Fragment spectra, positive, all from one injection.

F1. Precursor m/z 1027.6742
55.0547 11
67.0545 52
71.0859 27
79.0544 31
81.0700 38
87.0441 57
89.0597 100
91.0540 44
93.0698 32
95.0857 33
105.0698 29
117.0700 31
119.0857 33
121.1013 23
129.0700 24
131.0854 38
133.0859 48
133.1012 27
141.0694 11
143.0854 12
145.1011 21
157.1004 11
Likely formula C50H100O19 ([M+Na]+, ion C50H100NaO19+). Another ion of the same compound would help confirm this. tR 7.7 min.
Assigned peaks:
m/z 55.0547 C4H7+
m/z 67.0545 C5H7+
m/z 71.0859 C5H11+
m/z 79.0544 C6H7+
m/z 81.0700 C6H9+
m/z 87.0441 C4H7O2+
m/z 89.0597 C4H9O2+
m/z 91.0540 C7H7+
m/z 93.0698 C7H9+
m/z 95.0857 C7H11+
m/z 105.0698 C8H9+
m/z 117.0700 C9H9+
m/z 119.0857 C9H11+
m/z 121.1013 C9H13+
m/z 129.0700 C10H9+
m/z 131.0854 C10H11+
m/z 141.0694 C11H9+
m/z 143.0854 C11H11+
m/z 145.1011 C11H13+
m/z 157.1004 C12H13+

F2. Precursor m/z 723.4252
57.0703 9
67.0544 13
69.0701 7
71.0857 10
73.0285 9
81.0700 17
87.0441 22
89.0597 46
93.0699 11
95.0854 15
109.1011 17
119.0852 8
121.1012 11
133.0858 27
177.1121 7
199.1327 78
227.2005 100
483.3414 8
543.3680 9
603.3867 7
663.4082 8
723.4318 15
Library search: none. No formula scored well. Fragments with one fitting formula: 121.1012 C9H13+, 119.0852 C9H11+, 109.1011 C8H13+, 95.0854 C7H11+, 93.0699 C7H9+, 89.0597 C4H9O2+, 87.0441 C4H7O2+, 81.0700 C6H9+, 73.0285 C3H5O2+, 71.0857 C5H11+, 69.0701 C5H9+, 67.0544 C5H7+, 57.0703 C4H9+. Possible markers: 89.0597 (polyethylene glycol unit). tR 7.7 min.

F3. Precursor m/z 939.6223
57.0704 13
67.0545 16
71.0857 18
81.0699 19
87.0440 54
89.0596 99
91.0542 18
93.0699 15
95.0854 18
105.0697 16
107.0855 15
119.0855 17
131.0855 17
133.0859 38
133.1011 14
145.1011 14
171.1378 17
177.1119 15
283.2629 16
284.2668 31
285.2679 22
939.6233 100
[M+Na]+ of C46H92O17; a weak lead is CCCCCCCCCCCCCCCC(=O)OCCOCCOCCOCCOCCOCCOCCOCCOCCOCCOCCOCCOCCOCCOCCO or something close to it. Likely class: Fatty Acyls. Another ion of the same compound would help confirm this. tR 7.7 min.
Assigned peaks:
m/z 57.0704 C4H9+
m/z 67.0545 C5H7+
m/z 71.0857 C5H11+
m/z 81.0699 C6H9+
m/z 87.0440 C4H7O2+
m/z 89.0596 C4H9O2+
m/z 91.0542 C7H7+
m/z 93.0699 C7H9+
m/z 95.0854 C7H11+
m/z 105.0697 C8H9+
m/z 107.0855 C8H11+
m/z 119.0855 C9H11+
m/z 131.0855 C10H11+
m/z 145.1011 C11H13+
m/z 171.1378 C10H19O2+
m/z 177.1119 C8H17O4+
m/z 283.2629 C18H35O2+
m/z 939.6233 C46H92NaO17+ precursor

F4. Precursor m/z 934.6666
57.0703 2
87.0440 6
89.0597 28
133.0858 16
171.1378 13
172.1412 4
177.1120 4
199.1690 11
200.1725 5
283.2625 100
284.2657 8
[M+NH4]+ of C46H92O17; probably CCCCCCCCCCCCCCCC(=O)OCCOCCOCCOCCOCCOCCOCCOCCOCCOCCOCCOCCOCCOCCOCCO or a near isomer. Likely class: Fatty Acyls. tR 7.7 min.
Assigned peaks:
m/z 87.0440 C4H7O2+
m/z 89.0597 C4H9O2+
m/z 171.1378 C10H19O2+
m/z 199.1690 C12H23O2+
m/z 283.2625 C18H35O2+
Candidates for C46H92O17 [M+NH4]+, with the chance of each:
CCCCCCCCCCCCCCCC(=O)OCCOCCOCCOCCOCCOCCOCCOCCOCCOCCOCCOCCOCCOCCOCCO: 0.71
none of these: 0.29

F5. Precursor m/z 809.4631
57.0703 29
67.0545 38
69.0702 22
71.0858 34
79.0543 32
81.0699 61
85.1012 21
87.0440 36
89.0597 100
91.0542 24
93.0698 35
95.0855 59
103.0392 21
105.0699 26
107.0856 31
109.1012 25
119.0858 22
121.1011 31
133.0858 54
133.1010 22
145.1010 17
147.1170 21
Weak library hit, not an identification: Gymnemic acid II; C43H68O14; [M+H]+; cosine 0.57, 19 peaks. No formula scored well. Fragments with one fitting formula: 147.1170 C11H15+, 145.1010 C11H13+, 121.1011 C9H13+, 119.0858 C9H11+, 109.1012 C8H13+, 107.0856 C8H11+, 105.0699 C8H9+, 103.0392 C4H7O3+, 95.0855 C7H11+, 93.0698 C7H9+, 91.0542 C7H7+, 89.0597 C4H9O2+, 87.0440 C4H7O2+, 85.1012 C6H13+, 81.0699 C6H9+, 79.0543 C6H7+, 71.0858 C5H11+, 69.0702 C5H9+, 67.0545 C5H7+, 57.0703 C4H9+. Possible markers: 91.0542 (benzyl or tropylium), 89.0597 (polyethylene glycol unit). tR 7.8 min.

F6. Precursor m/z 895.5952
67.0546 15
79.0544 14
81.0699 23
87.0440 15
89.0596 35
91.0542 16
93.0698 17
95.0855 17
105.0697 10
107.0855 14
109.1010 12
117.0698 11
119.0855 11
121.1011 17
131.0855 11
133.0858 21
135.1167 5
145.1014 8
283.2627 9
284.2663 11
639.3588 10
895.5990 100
Best ion formula, uncertain: C44H88NaO16+. Another ion of the same compound would help confirm this. tR 7.8 min.
Assigned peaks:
m/z 67.0546 C5H7+
m/z 79.0544 C6H7+
m/z 81.0699 C6H9+
m/z 87.0440 C4H7O2+
m/z 89.0596 C4H9O2+
m/z 91.0542 C7H7+
m/z 93.0698 C7H9+
m/z 95.0855 C7H11+
m/z 105.0697 C8H9+
m/z 107.0855 C8H11+
m/z 109.1010 C8H13+
m/z 117.0698 C9H9+
m/z 119.0855 C9H11+
m/z 121.1011 C9H13+
m/z 131.0855 C10H11+
m/z 135.1167 C10H15+
m/z 145.1014 C11H13+
m/z 283.2627 C18H35O2+
m/z 639.3588 C28H56NaO14+
m/z 895.5990 C44H88NaO16+ precursor

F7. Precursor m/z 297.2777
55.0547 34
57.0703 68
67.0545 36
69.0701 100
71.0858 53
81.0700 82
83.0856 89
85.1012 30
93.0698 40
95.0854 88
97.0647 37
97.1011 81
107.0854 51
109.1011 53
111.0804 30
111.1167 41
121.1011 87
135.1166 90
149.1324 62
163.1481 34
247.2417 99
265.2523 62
A weak lead: FA 18:1 methyl ester, C19H36O2, [M+H]+. tR 7.8 min.
Assigned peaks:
m/z 55.0547 C4H7+
m/z 57.0703 C4H9+
m/z 67.0545 C5H7+
m/z 69.0701 C5H9+
m/z 71.0858 C5H11+
m/z 81.0700 C6H9+
m/z 83.0856 C6H11+
m/z 85.1012 C6H13+
m/z 93.0698 C7H9+
m/z 95.0854 C7H11+
m/z 97.0647 C6H9O+
m/z 97.1011 C7H13+
m/z 107.0854 C8H11+
m/z 109.1011 C8H13+
m/z 111.0804 C7H11O+
m/z 111.1167 C8H15+
m/z 121.1011 C9H13+
m/z 135.1166 C10H15+
m/z 149.1324 C11H17+
m/z 163.1481 C12H19+
m/z 247.2417 C18H31+ (loss of CH6O2)
m/z 265.2523 C18H33O+ (loss of CH4O)

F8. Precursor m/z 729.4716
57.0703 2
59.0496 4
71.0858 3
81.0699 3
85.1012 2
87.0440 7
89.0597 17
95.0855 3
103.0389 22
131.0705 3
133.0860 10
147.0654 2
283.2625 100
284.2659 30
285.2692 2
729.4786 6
Best ion formula, uncertain: C37H70NaO12+. Another ion of the same compound would help confirm this. tR 7.8 min.
Assigned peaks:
m/z 87.0440 C4H7O2+
m/z 89.0597 C4H9O2+
m/z 103.0389 C4H7O3+
m/z 283.2625 C18H35O2+
m/z 729.4786 C37H70NaO12+ precursor

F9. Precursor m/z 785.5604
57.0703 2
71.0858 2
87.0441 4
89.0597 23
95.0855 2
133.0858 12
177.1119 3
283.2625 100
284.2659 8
[M+H]+ of C40H80O14; probably CCCCCCCCCCCCCCCC(=O)OCCOCCOCCOCCOCCOCCOCCOCCOCCOCCOCCOCCO or a near isomer. tR 7.8 min.
Assigned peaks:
m/z 87.0441 C4H7O2+
m/z 89.0597 C4H9O2+
m/z 283.2625 C18H35O2+
Candidates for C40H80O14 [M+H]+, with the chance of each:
CCCCCCCCCCCCCCCC(=O)OCCOCCOCCOCCOCCOCCOCCOCCOCCOCCOCCOCCO: 0.72
none of these: 0.28

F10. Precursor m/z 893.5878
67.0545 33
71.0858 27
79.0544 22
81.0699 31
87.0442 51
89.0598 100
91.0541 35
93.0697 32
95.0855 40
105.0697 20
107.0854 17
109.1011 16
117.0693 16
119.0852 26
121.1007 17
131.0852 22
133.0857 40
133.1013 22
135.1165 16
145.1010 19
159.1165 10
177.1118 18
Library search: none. No formula scored well. Fragments with one fitting formula: 159.1165 C12H15+, 145.1010 C11H13+, 135.1165 C10H15+, 131.0852 C10H11+, 121.1007 C9H13+, 119.0852 C9H11+, 117.0693 C9H9+, 109.1011 C8H13+, 107.0854 C8H11+, 105.0697 C8H9+, 95.0855 C7H11+, 93.0697 C7H9+, 91.0541 C7H7+, 89.0598 C4H9O2+, 87.0442 C4H7O2+, 81.0699 C6H9+, 79.0544 C6H7+, 71.0858 C5H11+, 67.0545 C5H7+. Possible markers: 91.0541 (benzyl or tropylium), 89.0598 (polyethylene glycol unit). tR 7.8 min.

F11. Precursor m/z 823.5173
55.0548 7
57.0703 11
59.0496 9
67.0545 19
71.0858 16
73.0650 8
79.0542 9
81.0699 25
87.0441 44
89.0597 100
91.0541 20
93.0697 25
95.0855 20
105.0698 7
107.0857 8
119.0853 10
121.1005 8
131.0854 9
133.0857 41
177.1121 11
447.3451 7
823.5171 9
[M+K]+ of C40H80O14; a weak lead is CCCCCCCCCCCCCCCC(=O)OCCOCCOCCOCCOCCOCCOCCOCCOCCOCCOCCOCCO or something close to it. Another ion of the same compound would help confirm this. tR 7.8 min.
Assigned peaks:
m/z 55.0548 C4H7+
m/z 57.0703 C4H9+
m/z 59.0496 C3H7O+
m/z 67.0545 C5H7+
m/z 71.0858 C5H11+
m/z 73.0650 C4H9O+
m/z 79.0542 C6H7+
m/z 81.0699 C6H9+
m/z 87.0441 C4H7O2+
m/z 89.0597 C4H9O2+
m/z 91.0541 C7H7+
m/z 93.0697 C7H9+
m/z 95.0855 C7H11+
m/z 105.0698 C8H9+
m/z 107.0857 C8H11+
m/z 119.0853 C9H11+
m/z 121.1005 C9H13+
m/z 131.0854 C10H11+
m/z 177.1121 C8H17O4+
m/z 447.3451 C28H47O4+
m/z 823.5171 C40H80KO14+ precursor

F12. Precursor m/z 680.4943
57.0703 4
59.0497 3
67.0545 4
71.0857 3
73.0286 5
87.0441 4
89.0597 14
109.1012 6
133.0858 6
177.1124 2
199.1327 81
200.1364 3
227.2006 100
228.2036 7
Likely formula C35H66O11 ([M+NH4]+, ion C35H70NO11+). tR 7.8 min.
Assigned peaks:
m/z 57.0703 C4H9+
m/z 67.0545 C5H7+
m/z 73.0286 C3H5O2+
m/z 89.0597 C4H9O2+
m/z 109.1012 C8H13+
m/z 199.1327 C11H19O3+
m/z 227.2006 C14H27O2+

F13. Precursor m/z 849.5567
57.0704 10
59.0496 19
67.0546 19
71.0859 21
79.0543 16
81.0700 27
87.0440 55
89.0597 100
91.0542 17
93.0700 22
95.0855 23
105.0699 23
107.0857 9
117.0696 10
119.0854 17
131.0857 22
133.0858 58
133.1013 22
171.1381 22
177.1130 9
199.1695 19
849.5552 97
Likely formula C42H82O15 ([M+Na]+, ion C42H82NaO15+). Another ion of the same compound would help confirm this. tR 7.8 min.
Assigned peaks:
m/z 57.0704 C4H9+
m/z 59.0496 C3H7O+
m/z 67.0546 C5H7+
m/z 71.0859 C5H11+
m/z 79.0543 C6H7+
m/z 81.0700 C6H9+
m/z 87.0440 C4H7O2+
m/z 89.0597 C4H9O2+
m/z 91.0542 C7H7+
m/z 93.0700 C7H9+
m/z 95.0855 C7H11+
m/z 105.0699 C8H9+
m/z 107.0857 C8H11+
m/z 117.0696 C9H9+
m/z 119.0854 C9H11+
m/z 131.0857 C10H11+
m/z 171.1381 C10H19O2+
m/z 177.1130 C8H17O4+
m/z 199.1695 C12H23O2+
m/z 849.5552 C42H82NaO15+ precursor

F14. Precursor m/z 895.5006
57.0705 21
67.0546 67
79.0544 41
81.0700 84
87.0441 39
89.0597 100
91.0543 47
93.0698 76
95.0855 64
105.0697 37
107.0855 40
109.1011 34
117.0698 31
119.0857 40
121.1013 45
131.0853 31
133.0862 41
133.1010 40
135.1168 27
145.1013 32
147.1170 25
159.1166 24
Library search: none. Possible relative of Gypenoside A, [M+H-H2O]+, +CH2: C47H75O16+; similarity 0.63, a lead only. No formula scored well. Fragments with one fitting formula: 159.1166 C12H15+, 147.1170 C11H15+, 145.1013 C11H13+, 135.1168 C10H15+, 131.0853 C10H11+, 121.1013 C9H13+, 119.0857 C9H11+, 117.0698 C9H9+, 109.1011 C8H13+, 107.0855 C8H11+, 105.0697 C8H9+, 95.0855 C7H11+, 93.0698 C7H9+, 91.0543 C7H7+, 89.0597 C4H9O2+, 87.0441 C4H7O2+, 81.0700 C6H9+, 79.0544 C6H7+, 67.0546 C5H7+, 57.0705 C4H9+. Possible markers: 91.0543 (benzyl or tropylium), 89.0597 (polyethylene glycol unit). tR 7.8 min.

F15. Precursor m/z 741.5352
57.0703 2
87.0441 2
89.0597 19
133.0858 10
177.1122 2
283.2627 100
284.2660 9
[M+H]+ of C38H76O13; probably CCCCCCCCCCCCCCCC(=O)OCCOCCOCCOCCOCCOCCOCCOCCOCCOCCOCCO or a near isomer. tR 7.8 min.
Assigned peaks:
m/z 89.0597 C4H9O2+
m/z 283.2627 C18H35O2+
Candidates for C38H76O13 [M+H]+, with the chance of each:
CCCCCCCCCCCCCCCC(=O)OCCOCCOCCOCCOCCOCCOCCOCCOCCOCCOCCO: 0.74
none of these: 0.26

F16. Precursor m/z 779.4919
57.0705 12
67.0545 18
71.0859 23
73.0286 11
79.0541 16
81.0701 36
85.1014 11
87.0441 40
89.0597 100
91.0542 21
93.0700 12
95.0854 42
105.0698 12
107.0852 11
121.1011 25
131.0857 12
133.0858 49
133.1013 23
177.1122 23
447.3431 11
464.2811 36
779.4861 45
[M+K]+ of C38H76O13; a weak lead is CCCCCCCCCCCCCCCC(=O)OCCOCCOCCOCCOCCOCCOCCOCCOCCOCCOCCO or something close to it. Another ion of the same compound would help confirm this. tR 7.8 min.
Assigned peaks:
m/z 57.0705 C4H9+
m/z 67.0545 C5H7+
m/z 71.0859 C5H11+
m/z 73.0286 C3H5O2+
m/z 79.0541 C6H7+
m/z 81.0701 C6H9+
m/z 85.1014 C6H13+
m/z 87.0441 C4H7O2+
m/z 89.0597 C4H9O2+
m/z 91.0542 C7H7+
m/z 93.0700 C7H9+
m/z 95.0854 C7H11+
m/z 105.0698 C8H9+
m/z 107.0852 C8H11+
m/z 121.1011 C9H13+
m/z 131.0857 C10H11+
m/z 177.1122 C8H17O4+
m/z 779.4861 C38H76KO13+ precursor

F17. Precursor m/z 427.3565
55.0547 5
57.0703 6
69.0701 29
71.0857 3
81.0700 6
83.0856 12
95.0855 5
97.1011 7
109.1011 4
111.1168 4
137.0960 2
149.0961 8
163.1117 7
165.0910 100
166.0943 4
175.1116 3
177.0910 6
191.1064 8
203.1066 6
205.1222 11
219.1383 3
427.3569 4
Likely formula C29H46O2 ([M+H]+, ion C29H47O2+). Likely class: Prenol lipids. tR 7.8 min.
Assigned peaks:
m/z 55.0547 C4H7+
m/z 57.0703 C4H9+
m/z 69.0701 C5H9+
m/z 81.0700 C6H9+
m/z 83.0856 C6H11+
m/z 95.0855 C7H11+
m/z 97.1011 C7H13+
m/z 149.0961 C10H13O+
m/z 163.1117 C11H15O+
m/z 165.0910 C10H13O2+
m/z 177.0910 C11H13O2+
m/z 191.1064 C12H15O2+
m/z 203.1066 C13H15O2+
m/z 205.1222 C13H17O2+
m/z 427.3569 C29H47O2+ precursor
Candidates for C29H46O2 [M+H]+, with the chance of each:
CC(C)=CCCC(C)=CCCC(C)CCCC1(C)CCc2c(C)c(O)c(C)c(C)c2O1: 0.49
none of these: 0.51

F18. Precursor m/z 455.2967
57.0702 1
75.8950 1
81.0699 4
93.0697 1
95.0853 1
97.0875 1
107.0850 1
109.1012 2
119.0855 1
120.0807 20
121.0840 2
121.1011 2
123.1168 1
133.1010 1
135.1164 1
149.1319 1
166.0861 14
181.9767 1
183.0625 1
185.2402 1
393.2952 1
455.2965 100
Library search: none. No formula scored well. Fragments with one fitting formula: 123.1168 C9H15+, 121.1011 C9H13+, 120.0807 C8H10N+, 109.1012 C8H13+, 107.0850 C8H11+, 93.0697 C7H9+, 81.0699 C6H9+. Possible markers: 120.0807 (phenylalanine immonium). tR 7.8 min.

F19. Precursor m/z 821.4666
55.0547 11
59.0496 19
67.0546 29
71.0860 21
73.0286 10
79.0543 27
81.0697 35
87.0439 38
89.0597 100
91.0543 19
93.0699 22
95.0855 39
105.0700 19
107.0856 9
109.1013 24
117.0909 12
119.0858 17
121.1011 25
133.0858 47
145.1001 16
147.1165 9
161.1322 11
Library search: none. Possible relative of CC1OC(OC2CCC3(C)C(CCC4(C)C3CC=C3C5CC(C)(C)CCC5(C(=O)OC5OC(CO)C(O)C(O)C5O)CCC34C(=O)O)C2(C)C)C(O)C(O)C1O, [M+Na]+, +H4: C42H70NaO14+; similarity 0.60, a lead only. No formula scored well. Fragments with one fitting formula: 161.1322 C12H17+, 147.1165 C11H15+, 121.1011 C9H13+, 119.0858 C9H11+, 117.0909 C6H13O2+, 109.1013 C8H13+, 107.0856 C8H11+, 105.0700 C8H9+, 95.0855 C7H11+, 93.0699 C7H9+, 91.0543 C7H7+, 89.0597 C4H9O2+, 87.0439 C4H7O2+, 81.0697 C6H9+, 79.0543 C6H7+, 73.0286 C3H5O2+, 71.0860 C5H11+, 67.0546 C5H7+, 59.0496 C3H7O+, 55.0547 C4H7+. Possible markers: 91.0543 (benzyl or tropylium), 89.0597 (polyethylene glycol unit). tR 7.9 min.

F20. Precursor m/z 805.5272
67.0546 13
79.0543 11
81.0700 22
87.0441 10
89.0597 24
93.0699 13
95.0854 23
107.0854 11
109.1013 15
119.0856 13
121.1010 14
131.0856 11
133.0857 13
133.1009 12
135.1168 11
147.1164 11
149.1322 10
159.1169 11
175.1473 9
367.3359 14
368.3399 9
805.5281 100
Best ion formula, uncertain: C40H78NaO14+. Another ion of the same compound would help confirm this. tR 7.9 min.
Assigned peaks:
m/z 67.0546 C5H7+
m/z 79.0543 C6H7+
m/z 81.0700 C6H9+
m/z 87.0441 C4H7O2+
m/z 89.0597 C4H9O2+
m/z 93.0699 C7H9+
m/z 95.0854 C7H11+
m/z 107.0854 C8H11+
m/z 109.1013 C8H13+
m/z 119.0856 C9H11+
m/z 121.1010 C9H13+
m/z 131.0856 C10H11+
m/z 135.1168 C10H15+
m/z 147.1164 C11H15+
m/z 149.1322 C11H17+
m/z 159.1169 C12H15+
m/z 175.1473 C13H19+
m/z 367.3359 C27H43+
m/z 805.5281 C40H78NaO14+ precursor

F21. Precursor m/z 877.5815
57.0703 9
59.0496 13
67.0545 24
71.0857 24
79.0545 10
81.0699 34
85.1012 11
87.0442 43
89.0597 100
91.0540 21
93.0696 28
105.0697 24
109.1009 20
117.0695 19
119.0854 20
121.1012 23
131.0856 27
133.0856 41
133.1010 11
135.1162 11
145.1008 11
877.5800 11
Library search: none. No formula scored well. Fragments with one fitting formula: 145.1008 C11H13+, 135.1162 C10H15+, 131.0856 C10H11+, 121.1012 C9H13+, 119.0854 C9H11+, 117.0695 C9H9+, 109.1009 C8H13+, 105.0697 C8H9+, 93.0696 C7H9+, 91.0540 C7H7+, 89.0597 C4H9O2+, 87.0442 C4H7O2+, 85.1012 C6H13+, 81.0699 C6H9+, 79.0545 C6H7+, 71.0857 C5H11+, 67.0545 C5H7+, 59.0496 C3H7O+, 57.0703 C4H9+. Possible markers: 91.0540 (benzyl or tropylium), 89.0597 (polyethylene glycol unit). tR 7.9 min.

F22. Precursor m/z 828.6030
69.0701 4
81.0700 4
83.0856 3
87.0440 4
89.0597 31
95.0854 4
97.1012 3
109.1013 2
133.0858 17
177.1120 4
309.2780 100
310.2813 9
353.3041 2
[M+NH4]+ of C42H82O14; a weak lead is CCCCCCCCC=CCCCCCCCC(=O)OCCOCCOCCOCCOCCOCCOCCOCCOCCOCCOCCOCCO or something close to it. tR 7.9 min.
Assigned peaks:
m/z 87.0440 C4H7O2+
m/z 89.0597 C4H9O2+
m/z 177.1120 C8H17O4+
m/z 309.2780 C20H37O2+
Candidates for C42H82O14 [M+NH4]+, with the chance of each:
CCCCCCCCC=CCCCCCCCC(=O)OCCOCCOCCOCCOCCOCCOCCOCCOCCOCCOCCOCCO: 0.69
none of these: 0.31

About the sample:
Source: Homo sapiens
MS platform: Q Exactive
Study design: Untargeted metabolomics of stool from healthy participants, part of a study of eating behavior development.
Extract: ethanol-water (9:1)
Method: C18 RP-UHPLC, Q Exactive, positive mode
Clinical group: healthy
Material: stool
Title: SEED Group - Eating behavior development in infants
Keywords: Metabolomics
